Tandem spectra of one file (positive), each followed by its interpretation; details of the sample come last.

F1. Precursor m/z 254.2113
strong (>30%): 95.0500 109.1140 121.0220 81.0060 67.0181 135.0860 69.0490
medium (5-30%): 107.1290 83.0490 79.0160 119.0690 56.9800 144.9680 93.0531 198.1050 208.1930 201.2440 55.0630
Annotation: Best ion formula, uncertain: C15H28NO2+. Much of the strong signal is not assigned to this ion. RT 18.5 min.

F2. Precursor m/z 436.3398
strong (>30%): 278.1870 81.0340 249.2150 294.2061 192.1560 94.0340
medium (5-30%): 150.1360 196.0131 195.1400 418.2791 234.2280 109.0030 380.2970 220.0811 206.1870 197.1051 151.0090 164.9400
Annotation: Unassigned. RT 18.6 min.

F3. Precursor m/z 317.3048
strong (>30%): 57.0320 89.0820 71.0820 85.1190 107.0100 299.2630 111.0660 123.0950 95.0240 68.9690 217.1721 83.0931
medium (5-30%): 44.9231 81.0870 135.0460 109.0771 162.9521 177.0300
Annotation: Unknown. RT 18.6 min.

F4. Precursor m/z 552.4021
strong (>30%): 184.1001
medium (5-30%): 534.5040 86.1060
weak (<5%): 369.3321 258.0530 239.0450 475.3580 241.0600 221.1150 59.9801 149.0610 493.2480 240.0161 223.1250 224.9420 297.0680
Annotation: The ion is C28H59NO7P+. Class: Glycerophospholipids. A better scan would help confirm this. Confidence 0.98. RT 18.6 min.

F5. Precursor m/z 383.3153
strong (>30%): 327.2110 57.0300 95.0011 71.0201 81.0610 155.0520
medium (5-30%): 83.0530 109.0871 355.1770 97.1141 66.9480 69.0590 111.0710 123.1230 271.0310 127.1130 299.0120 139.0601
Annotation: The ion is C23H43O4+. A better scan would help confirm this. Much of the strong signal is not assigned to this ion. RT 18.6 min.

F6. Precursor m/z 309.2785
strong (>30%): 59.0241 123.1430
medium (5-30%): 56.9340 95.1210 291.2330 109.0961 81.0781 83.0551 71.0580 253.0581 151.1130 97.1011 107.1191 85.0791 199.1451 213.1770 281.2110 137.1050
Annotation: Best ion formula, uncertain: C20H37O2+. Much of the strong signal is not assigned to this ion. RT 18.6 min.

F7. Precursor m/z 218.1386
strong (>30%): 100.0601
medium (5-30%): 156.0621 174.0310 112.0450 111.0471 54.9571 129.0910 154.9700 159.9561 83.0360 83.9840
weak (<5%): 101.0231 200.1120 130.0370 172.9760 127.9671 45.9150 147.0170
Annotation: Best ion formula, uncertain: C10H20NO4+. RT 18.6 min.

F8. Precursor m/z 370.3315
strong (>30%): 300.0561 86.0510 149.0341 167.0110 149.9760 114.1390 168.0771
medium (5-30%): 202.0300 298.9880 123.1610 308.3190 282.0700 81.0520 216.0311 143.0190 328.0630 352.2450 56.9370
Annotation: Best ion formula, uncertain: C22H44NO3+. Much of the strong signal is not assigned to this ion. RT 18.6 min.

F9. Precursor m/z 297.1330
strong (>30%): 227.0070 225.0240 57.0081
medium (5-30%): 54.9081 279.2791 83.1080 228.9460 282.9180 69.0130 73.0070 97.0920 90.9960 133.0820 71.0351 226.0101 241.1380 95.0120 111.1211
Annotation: No annotation. RT 18.6 min.

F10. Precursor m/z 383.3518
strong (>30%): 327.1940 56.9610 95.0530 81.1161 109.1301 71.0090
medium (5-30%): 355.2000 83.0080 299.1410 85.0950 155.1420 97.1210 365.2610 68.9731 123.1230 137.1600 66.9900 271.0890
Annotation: Best ion formula, uncertain: C24H47O3+. RT 18.6 min.

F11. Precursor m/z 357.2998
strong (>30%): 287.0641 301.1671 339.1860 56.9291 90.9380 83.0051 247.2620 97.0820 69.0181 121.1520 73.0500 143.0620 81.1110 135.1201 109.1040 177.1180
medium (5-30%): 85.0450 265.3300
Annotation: Best ion formula, uncertain: C21H41O4+. A better scan would help confirm this. Much of the strong signal is not assigned to this ion. RT 18.6 min.

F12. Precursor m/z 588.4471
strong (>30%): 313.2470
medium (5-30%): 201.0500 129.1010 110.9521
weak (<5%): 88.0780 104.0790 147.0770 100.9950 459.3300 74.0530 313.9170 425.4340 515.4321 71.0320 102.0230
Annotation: The ion is C32H62NO8+. A better scan would help confirm this. Much of the strong signal is not assigned to this ion. RT 18.6 min.

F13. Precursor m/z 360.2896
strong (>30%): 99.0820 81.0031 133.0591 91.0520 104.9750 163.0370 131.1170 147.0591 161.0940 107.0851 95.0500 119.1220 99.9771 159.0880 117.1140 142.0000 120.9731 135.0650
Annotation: No confident match or formula. RT 18.6 min.

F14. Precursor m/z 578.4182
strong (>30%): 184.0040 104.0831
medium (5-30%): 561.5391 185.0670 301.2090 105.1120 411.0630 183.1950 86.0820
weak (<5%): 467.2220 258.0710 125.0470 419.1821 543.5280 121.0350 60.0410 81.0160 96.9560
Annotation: The ion is C30H61NO7P+. A better scan would help confirm this. RT 18.6 min.

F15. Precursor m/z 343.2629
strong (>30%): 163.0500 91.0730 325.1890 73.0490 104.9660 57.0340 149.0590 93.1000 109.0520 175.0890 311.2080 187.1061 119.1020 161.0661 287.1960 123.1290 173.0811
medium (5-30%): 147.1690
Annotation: Unassigned. RT 18.6 min.

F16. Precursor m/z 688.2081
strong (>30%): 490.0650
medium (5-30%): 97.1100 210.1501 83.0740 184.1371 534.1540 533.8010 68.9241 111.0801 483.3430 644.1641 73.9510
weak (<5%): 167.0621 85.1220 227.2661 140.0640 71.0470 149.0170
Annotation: Best ion formula, uncertain: C29H38NO18+. A better scan would help confirm this. RT 18.6 min.

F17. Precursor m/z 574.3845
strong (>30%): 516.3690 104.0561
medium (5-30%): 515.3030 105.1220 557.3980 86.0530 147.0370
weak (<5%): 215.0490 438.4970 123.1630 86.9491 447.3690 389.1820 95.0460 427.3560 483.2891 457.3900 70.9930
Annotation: The ion is C28H58NNaO7P+. This ion alone may not settle the call. Much of the strong signal is not assigned to this ion. RT 18.6 min.

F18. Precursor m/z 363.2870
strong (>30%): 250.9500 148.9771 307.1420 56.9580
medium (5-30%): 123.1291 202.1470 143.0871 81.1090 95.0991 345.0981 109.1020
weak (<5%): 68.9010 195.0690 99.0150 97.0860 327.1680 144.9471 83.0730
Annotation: Best ion formula, uncertain: C21H40NaO3+. This ion alone may not settle the call. Much of the strong signal is not assigned to this ion. RT 18.6 min.

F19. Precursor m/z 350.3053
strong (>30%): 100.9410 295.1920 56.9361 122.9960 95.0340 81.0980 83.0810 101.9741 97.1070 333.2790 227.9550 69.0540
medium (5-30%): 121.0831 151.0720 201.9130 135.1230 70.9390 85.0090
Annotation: Best ion formula, uncertain: C22H40NO2+. Much of the strong signal is not assigned to this ion. RT 18.6 min.

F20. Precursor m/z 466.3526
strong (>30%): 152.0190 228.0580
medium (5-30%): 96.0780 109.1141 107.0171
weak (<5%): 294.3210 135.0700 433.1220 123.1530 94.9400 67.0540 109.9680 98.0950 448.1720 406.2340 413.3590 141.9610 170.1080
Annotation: Best ion formula, uncertain: C27H48NO5+. A better scan would help confirm this. RT 18.6 min.

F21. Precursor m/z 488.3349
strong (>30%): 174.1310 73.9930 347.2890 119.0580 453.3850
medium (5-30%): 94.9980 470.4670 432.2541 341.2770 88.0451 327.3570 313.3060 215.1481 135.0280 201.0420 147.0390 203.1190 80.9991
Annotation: Best ion formula, uncertain: C27H47NNaO5+. This ion alone may not settle the call. RT 18.7 min.

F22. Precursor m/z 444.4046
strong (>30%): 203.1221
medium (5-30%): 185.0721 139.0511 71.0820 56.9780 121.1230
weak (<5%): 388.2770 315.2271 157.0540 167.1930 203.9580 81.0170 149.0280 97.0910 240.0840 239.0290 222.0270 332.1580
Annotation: Best ion formula, uncertain: C26H54NO4+. Much of the strong signal is not assigned to this ion. RT 18.7 min.

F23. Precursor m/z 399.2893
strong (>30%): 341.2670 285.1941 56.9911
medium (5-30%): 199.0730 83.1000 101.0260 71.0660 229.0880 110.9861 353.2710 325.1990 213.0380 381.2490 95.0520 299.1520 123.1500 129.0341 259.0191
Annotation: Best ion formula, uncertain: C26H39O3+. A better scan would help confirm this. Much of the strong signal is not assigned to this ion. RT 18.7 min.

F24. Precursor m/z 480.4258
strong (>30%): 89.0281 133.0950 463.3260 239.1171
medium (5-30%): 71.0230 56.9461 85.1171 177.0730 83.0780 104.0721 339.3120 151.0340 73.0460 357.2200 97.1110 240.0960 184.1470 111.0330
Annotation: The ion is C26H58NO6+. A better scan would help confirm this. Much of the strong signal is not assigned to this ion. RT 18.7 min.

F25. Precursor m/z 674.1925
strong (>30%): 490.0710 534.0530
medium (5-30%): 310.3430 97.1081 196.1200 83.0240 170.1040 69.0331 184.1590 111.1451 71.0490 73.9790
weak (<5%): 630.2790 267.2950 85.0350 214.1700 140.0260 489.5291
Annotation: Not annotated. RT 18.7 min.

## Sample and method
Organism or sample type: Homo sapiens
Acquired on: Orbitrap Eclipse
This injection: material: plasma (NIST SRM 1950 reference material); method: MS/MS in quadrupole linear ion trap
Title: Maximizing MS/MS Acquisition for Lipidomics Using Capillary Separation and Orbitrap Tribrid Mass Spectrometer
